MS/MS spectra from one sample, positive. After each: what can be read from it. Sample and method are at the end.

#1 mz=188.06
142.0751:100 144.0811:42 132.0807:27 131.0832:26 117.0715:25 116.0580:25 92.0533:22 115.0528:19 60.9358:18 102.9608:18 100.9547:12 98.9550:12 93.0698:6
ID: Likely inorganic or metal-containing ion. A better scan would help confirm this. Observed at 17.2 min.

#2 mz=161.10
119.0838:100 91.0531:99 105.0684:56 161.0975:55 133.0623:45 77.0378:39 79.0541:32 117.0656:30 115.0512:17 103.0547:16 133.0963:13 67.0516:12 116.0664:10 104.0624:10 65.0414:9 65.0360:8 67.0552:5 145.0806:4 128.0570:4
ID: Unassigned. Observed at 17.2 min.

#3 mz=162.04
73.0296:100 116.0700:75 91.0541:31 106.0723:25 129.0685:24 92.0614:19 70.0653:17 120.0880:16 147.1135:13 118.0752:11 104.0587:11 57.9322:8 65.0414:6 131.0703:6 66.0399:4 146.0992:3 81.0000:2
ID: Unassigned. Observed at 17.2 min.

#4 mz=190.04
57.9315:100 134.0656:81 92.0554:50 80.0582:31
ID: Likely inorganic or metal-containing ion. A better scan would help confirm this. Observed at 17.2 min.

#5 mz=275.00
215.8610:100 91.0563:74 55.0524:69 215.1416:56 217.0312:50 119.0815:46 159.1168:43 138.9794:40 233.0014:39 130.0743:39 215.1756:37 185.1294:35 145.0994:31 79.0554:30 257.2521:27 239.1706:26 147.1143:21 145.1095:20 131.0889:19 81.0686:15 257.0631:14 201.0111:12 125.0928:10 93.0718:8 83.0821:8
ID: Likely inorganic or metal-containing ion. A better scan would help confirm this. Observed at 17.2 min.

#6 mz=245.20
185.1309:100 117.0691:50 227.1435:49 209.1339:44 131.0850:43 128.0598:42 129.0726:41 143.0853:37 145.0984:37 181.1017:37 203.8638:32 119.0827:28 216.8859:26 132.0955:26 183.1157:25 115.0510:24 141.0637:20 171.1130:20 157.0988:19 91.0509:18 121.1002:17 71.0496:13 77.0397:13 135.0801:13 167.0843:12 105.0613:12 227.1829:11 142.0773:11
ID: Likely inorganic or metal-containing ion. A better scan would help confirm this. Observed at 17.3 min.

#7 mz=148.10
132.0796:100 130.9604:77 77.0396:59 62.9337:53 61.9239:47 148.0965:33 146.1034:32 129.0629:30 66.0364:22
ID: Likely inorganic or metal-containing ion. A better scan would help confirm this. Observed at 17.2 min.

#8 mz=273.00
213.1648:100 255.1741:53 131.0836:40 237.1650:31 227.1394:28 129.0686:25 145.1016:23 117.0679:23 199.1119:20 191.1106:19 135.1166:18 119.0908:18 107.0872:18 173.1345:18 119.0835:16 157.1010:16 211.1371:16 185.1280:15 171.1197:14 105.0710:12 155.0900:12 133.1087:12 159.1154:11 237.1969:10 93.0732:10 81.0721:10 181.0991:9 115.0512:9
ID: Likely inorganic or metal-containing ion. A better scan would help confirm this. Observed at 17.2 min.

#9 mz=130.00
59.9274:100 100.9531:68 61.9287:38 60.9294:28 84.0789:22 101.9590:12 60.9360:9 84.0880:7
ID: Likely inorganic or metal-containing ion. Observed at 17.3 min.

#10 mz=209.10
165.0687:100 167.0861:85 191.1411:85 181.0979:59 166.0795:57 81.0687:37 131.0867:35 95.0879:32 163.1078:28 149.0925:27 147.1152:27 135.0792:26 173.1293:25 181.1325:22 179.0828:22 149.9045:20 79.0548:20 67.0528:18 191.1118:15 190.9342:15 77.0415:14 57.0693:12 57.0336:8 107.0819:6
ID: Likely inorganic or metal-containing ion. A better scan would help confirm this. Observed at 17.3 min.

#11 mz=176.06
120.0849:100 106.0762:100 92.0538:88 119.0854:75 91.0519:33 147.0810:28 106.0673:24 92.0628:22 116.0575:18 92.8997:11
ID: Likely inorganic or metal-containing ion. A better scan would help confirm this. Observed at 17.2 min.

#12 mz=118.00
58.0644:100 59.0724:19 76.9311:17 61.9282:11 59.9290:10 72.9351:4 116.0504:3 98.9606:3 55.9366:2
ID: Likely inorganic or metal-containing ion. A better scan would help confirm this. Observed at 17.2 min.

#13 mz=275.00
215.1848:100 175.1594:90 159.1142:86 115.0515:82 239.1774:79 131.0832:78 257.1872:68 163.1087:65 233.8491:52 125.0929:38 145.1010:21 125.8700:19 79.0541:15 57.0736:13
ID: Likely inorganic or metal-containing ion. A better scan would help confirm this. Observed at 17.3 min.

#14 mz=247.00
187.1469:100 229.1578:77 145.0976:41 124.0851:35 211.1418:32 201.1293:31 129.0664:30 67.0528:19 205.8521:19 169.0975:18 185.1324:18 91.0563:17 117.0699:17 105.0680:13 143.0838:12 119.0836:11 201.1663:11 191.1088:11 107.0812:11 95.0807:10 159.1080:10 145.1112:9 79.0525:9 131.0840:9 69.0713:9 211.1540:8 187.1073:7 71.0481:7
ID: Likely inorganic or metal-containing ion. A better scan would help confirm this. Observed at 17.3 min.

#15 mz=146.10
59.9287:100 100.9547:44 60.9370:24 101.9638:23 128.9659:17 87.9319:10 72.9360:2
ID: Likely inorganic or metal-containing ion. Observed at 17.2 min.

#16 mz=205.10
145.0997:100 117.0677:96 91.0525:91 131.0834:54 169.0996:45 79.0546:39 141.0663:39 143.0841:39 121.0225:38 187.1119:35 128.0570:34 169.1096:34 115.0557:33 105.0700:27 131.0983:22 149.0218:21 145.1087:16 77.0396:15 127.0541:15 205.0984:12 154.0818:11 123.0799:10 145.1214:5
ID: By mass alone: 145.1087 C5H13N4O+, 127.0541 C10H7+, 105.0700 C8H9+, 79.0546 C6H7+. Observed at 17.3 min.

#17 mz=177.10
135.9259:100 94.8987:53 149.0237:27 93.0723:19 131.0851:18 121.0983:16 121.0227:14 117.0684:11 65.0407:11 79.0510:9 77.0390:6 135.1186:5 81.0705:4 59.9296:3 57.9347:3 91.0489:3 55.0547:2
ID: By mass alone: 131.0851 C10H11+. Observed at 17.2 min.

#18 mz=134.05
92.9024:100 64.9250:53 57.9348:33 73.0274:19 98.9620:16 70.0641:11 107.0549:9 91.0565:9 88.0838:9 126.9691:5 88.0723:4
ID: Likely inorganic or metal-containing ion. Observed at 17.2 min.

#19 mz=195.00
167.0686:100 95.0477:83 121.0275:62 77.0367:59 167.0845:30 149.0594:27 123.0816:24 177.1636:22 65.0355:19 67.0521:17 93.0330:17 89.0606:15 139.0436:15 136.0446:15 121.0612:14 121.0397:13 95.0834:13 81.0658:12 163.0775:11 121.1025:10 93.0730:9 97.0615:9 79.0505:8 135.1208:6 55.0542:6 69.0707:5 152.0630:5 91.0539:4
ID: No confident match or formula. Observed at 17.3 min.

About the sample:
Species: Mus musculus
Mass spectrometer: ABI Sciex 5600 TripleTOF
Genotype: Ahr heterozygous (Ahr+/-)
Treatment: none (chow diet)
Material: serum
Run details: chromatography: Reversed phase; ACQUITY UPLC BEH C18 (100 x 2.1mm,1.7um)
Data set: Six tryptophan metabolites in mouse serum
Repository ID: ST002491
